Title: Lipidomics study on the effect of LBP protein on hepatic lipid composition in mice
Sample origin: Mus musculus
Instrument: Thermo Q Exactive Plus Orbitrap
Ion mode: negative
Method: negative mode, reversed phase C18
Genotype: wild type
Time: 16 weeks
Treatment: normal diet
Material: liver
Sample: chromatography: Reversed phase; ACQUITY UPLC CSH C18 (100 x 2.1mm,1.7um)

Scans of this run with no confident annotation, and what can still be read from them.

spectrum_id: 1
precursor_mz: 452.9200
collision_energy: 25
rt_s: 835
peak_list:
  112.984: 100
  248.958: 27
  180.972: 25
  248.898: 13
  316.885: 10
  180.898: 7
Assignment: Reads as inorganic or metal-containing ion. Confidence 0.80.

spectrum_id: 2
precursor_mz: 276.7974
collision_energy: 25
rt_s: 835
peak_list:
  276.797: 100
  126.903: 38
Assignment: Reads as inorganic or metal-containing ion. Confidence 0.80.

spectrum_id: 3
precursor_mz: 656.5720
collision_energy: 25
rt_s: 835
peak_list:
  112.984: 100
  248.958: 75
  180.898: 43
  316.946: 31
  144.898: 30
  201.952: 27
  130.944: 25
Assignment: Reads as inorganic or metal-containing ion. Confidence 0.80. The spectrum may be mixed.

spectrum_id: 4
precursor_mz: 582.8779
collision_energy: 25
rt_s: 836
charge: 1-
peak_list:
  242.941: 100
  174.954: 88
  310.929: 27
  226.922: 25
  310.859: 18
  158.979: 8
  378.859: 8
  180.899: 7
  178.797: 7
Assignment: Reads as inorganic or metal-containing ion. Confidence 0.80.

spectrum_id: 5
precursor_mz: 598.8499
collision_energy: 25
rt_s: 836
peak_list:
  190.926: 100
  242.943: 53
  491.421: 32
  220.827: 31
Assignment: Reads as inorganic or metal-containing ion. Confidence 0.65.

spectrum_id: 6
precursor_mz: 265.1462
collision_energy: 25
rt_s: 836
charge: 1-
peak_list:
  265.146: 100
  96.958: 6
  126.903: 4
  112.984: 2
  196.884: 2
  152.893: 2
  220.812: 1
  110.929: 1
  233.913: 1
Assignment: Reads as inorganic or metal-containing ion. Confidence 0.80.

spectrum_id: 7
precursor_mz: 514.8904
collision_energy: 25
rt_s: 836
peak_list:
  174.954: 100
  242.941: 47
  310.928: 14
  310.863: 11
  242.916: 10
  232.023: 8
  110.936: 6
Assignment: Reads as inorganic or metal-containing ion. Confidence 0.80.

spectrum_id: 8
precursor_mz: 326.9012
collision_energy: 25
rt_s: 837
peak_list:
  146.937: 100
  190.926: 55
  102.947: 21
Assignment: Reads as inorganic or metal-containing ion. Confidence 0.80.

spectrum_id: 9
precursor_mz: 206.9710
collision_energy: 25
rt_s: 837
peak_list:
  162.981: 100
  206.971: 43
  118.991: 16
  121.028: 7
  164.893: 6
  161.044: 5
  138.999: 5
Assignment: Reads as inorganic or metal-containing ion. This scan alone may not settle the call. Confidence 0.78.

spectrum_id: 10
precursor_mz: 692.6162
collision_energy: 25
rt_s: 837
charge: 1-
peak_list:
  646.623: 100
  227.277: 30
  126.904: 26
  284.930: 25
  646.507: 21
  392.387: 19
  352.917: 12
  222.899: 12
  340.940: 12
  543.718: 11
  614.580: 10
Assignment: The ion is C43H82NO5-. Much of the strong signal is not assigned to this ion.

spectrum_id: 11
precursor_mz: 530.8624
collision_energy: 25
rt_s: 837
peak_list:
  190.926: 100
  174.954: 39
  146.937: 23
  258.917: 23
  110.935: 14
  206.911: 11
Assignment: Reads as inorganic or metal-containing ion. Confidence 0.80.

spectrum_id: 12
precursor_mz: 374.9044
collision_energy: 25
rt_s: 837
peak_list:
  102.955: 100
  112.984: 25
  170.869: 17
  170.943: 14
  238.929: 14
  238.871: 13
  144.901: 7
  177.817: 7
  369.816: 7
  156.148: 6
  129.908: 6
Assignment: Likely salt cluster ion: C5H5O10ClNa5-. Confidence 0.97.

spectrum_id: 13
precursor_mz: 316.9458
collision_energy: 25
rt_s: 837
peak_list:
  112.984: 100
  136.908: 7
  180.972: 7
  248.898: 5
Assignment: Reads as inorganic or metal-containing ion. Confidence 0.80.

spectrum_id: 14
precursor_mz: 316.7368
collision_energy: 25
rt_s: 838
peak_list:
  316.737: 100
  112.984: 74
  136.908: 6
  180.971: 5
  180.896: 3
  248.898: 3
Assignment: Reads as inorganic or metal-containing ion. Confidence 0.80. The spectrum may be mixed.

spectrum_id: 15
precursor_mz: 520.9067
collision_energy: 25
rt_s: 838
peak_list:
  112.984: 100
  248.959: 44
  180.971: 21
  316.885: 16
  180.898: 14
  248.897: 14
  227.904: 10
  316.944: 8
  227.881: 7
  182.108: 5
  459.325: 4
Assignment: Reads as inorganic or metal-containing ion. Confidence 0.80.
